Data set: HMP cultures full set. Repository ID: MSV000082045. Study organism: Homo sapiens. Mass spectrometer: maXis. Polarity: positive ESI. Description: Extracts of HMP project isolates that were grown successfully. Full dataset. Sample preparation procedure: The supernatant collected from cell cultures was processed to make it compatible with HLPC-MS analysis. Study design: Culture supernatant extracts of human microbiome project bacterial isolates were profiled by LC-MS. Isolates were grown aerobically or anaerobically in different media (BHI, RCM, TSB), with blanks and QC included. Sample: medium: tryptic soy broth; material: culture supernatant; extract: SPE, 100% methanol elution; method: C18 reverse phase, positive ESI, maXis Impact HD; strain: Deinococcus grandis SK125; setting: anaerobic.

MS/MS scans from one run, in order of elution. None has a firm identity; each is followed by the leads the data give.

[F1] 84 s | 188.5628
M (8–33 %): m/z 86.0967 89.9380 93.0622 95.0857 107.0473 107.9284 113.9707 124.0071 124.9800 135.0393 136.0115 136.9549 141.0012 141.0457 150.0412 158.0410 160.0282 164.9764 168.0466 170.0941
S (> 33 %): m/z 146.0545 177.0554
Unknown.

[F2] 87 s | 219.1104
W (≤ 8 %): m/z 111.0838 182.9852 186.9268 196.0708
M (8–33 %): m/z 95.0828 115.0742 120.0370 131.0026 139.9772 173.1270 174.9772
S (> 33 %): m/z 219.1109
Ion formula probably C10H16N2NaO2+. Another ion of the same compound would help confirm this.

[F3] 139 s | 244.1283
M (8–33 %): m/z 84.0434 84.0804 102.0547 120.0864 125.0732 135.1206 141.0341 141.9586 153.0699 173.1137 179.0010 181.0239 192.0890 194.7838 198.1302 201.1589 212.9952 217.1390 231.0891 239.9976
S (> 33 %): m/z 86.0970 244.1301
Fragments with one fitting formula: 102.0547 C4H8NO2+, 86.0970 C5H12N+, 84.0804 C5H10N+. Often a marker: 86.0970 (leucine or isoleucine immonium), 84.0804 (lysine or pipecolate immonium); isomers are possible.

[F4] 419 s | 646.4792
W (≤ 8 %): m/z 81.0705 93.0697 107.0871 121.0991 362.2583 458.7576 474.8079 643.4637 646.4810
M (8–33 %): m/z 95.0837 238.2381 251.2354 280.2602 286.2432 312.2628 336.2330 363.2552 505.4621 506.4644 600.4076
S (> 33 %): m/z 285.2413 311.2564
Ion C35H69NO7P+, likely [M+H]+ of C35H68NO7P; structure open. Class: Glycerophospholipids.
Peak assignments: m/z 81.0705 C6H9+; m/z 93.0697 C7H9+; m/z 251.2354 C17H31O+; m/z 285.2413 C17H33O3+; m/z 311.2564 C19H35O3+; m/z 336.2330 C23H30NO+; m/z 505.4621 C33H61O3+; m/z 646.4810 C35H69NO7P+ precursor

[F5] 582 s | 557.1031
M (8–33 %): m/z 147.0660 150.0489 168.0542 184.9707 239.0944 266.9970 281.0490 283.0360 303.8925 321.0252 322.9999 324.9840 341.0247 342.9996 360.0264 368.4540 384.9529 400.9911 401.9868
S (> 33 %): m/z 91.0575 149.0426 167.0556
Reads as siloxane background ion. A better scan would help confirm this.
